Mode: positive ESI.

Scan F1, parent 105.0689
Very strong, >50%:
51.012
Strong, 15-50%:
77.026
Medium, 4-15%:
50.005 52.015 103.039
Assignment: Best ion formula, uncertain: C8H9+. A better scan would help confirm this. Much of the strong signal is not assigned to this ion. RT 1.2 min.

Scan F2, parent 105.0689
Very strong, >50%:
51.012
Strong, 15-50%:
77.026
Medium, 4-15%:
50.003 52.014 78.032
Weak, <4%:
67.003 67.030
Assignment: Best ion formula, uncertain: C8H9+. Much of the strong signal is not assigned to this ion. RT 1.2 min.

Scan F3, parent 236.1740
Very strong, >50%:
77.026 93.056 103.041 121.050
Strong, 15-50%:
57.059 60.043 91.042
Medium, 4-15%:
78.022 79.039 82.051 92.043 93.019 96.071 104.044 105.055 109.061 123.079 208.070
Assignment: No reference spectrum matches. No confident formula. Low-mass fragments fit 60.043 C2H6NO+. RT 1.2 min.

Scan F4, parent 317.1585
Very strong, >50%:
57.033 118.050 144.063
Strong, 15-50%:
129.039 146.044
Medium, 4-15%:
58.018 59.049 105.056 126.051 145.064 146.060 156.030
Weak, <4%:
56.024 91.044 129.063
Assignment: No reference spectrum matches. Ranked ion formulas (unconfirmed): C16H21N4O3+ (score 0.09, explains 76%). Low-mass fragments fit 118.050 C4H8NO3+, 59.049 C3H7O+, 57.033 C3H5O+. RT 1.4 min.

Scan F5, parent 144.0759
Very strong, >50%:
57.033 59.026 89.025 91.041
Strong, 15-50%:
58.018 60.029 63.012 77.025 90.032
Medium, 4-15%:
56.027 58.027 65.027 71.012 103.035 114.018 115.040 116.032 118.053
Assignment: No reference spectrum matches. No confident formula. Low-mass fragments fit 71.012 C3H3O2+, 58.027 C2H4NO+, 57.033 C3H5O+. RT 1.4 min.

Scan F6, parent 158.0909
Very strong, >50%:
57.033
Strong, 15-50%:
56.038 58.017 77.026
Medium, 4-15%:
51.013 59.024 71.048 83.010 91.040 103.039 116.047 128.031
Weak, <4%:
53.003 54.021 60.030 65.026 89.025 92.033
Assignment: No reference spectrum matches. No confident formula. Low-mass fragments fit 57.033 C3H5O+. RT 1.4 min.

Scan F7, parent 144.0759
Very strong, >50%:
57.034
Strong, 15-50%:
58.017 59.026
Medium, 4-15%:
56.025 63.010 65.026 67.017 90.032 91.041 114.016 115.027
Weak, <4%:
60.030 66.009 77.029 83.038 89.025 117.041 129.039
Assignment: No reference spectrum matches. Ranked ion formulas (unconfirmed): C5H10N3O2+ (score 0.33, explains 59%). Low-mass fragments fit 57.034 C3H5O+. RT 1.5 min.

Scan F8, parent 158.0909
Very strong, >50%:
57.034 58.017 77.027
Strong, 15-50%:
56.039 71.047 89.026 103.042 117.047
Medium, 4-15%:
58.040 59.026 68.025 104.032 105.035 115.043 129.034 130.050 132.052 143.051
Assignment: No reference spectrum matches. Ranked ion formulas (unconfirmed): C6H12N3O2+ (score 0.12, explains 55%). Low-mass fragments fit 57.034 C3H5O+. RT 1.5 min.

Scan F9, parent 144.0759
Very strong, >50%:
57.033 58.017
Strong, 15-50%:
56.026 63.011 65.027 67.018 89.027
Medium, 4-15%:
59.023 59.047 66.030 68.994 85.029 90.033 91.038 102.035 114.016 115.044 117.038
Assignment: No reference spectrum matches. Ranked ion formulas (unconfirmed): C5H10N3O2+ (score 0.33, explains 65%). Low-mass fragments fit 91.038 C3H7O3+, 85.029 C4H5O2+, 57.033 C3H5O+. RT 1.5 min.

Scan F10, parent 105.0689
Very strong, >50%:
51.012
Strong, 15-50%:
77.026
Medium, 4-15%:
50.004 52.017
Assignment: The ion is C8H9+. A better scan would help confirm this. Much of the strong signal is not assigned to this ion. RT 1.5 min.

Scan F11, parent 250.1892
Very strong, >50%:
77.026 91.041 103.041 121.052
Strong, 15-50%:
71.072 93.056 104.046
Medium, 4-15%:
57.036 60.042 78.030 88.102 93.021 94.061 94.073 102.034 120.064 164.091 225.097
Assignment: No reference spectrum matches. Ranked ion formulas (unconfirmed): C14H24N3O+ (score 0.09, explains 61%). RT 1.5 min.

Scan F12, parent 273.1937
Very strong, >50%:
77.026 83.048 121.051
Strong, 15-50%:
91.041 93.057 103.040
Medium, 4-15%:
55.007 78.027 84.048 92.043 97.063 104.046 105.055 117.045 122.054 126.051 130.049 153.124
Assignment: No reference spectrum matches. Ranked ion formulas (unconfirmed): C17H25N2O+ (score 0.24, explains 66%). RT 1.5 min.

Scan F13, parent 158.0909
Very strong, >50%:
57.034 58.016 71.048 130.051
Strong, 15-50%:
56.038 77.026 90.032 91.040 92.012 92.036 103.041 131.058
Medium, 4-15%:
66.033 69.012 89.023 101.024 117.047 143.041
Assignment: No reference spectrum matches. No confident formula. Low-mass fragments fit 57.034 C3H5O+. RT 1.5 min.

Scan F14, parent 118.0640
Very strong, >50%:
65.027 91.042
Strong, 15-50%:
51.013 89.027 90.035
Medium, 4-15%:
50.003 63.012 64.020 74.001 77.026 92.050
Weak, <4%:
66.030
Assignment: The ion is C8H8N+. A better scan would help confirm this. RT 1.6 min.

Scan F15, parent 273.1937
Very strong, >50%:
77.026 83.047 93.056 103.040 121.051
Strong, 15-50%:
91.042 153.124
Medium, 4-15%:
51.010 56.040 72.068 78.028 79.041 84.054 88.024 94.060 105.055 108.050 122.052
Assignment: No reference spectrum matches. No confident formula. RT 1.6 min.

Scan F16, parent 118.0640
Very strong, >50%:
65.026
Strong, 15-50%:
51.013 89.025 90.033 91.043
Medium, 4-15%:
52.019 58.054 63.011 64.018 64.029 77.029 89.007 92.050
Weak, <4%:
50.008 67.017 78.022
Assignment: The ion is C8H8N+. A better scan would help confirm this. RT 1.6 min.

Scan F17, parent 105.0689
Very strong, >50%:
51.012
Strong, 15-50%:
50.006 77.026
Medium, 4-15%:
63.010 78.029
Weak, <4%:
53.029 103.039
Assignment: The ion is C8H9+. A better scan would help confirm this. Much of the strong signal is not assigned to this ion. RT 1.6 min.

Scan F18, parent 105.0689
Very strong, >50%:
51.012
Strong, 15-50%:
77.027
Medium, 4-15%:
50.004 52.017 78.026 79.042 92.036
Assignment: Best ion formula, uncertain: C8H9+. A better scan would help confirm this. Much of the strong signal is not assigned to this ion. RT 1.6 min.

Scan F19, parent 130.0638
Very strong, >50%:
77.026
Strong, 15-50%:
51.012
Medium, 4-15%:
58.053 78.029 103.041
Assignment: Best ion formula, uncertain: C9H8N+. RT 1.6 min.
Ranked candidates for C9H7N [M+H]+: Quinoline, c1ccc2ncccc2c1, p=0.23; other, p=0.77

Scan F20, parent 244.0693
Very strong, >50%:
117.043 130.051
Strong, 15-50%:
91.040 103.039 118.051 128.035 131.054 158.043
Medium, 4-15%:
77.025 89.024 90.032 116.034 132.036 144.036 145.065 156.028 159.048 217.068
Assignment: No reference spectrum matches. Ranked ion formulas (unconfirmed): C12H10N3O3+ (score 0.09, explains 70%). Low-mass fragments fit 116.034 C4H6NO3+, 89.024 C3H5O3+. RT 1.6 min.

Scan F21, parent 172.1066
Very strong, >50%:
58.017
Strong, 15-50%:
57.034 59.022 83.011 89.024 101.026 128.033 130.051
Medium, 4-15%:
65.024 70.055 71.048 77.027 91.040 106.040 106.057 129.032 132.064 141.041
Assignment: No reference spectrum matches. No confident formula. Low-mass fragments fit 57.034 C3H5O+. RT 1.6 min.

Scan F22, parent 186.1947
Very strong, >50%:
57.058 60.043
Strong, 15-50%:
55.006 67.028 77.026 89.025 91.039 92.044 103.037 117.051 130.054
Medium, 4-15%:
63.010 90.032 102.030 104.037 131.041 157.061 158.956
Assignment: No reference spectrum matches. No confident formula. RT 1.6 min.

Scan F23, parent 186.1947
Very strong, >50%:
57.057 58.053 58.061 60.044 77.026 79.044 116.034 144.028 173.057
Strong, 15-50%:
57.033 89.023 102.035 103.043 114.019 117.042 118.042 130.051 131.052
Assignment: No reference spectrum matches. No confident formula. RT 1.6 min.

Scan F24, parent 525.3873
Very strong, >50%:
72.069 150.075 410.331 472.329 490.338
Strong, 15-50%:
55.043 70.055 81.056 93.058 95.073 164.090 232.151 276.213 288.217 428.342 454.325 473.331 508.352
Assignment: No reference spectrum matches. Ranked ion formulas (unconfirmed): C29H53N2O6+ (score 0.22, explains 83%). RT 1.6 min.

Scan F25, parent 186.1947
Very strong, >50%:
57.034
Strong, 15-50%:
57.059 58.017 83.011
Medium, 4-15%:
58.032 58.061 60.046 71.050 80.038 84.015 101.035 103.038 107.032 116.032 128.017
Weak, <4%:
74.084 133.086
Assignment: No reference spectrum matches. No confident formula. RT 1.7 min.

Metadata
Source given for the study: Marine sponges, algae and tunicates
Preparation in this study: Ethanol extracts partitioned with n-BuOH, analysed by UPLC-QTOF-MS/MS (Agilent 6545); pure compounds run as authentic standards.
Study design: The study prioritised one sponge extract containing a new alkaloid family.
Extract: n-BuOH partition of EtOH extract
Method: UPLC-QTOF MS/MS, Agilent 6545
Material: marine sponge n-BuOH extract
Project: Marine Specimens Lab
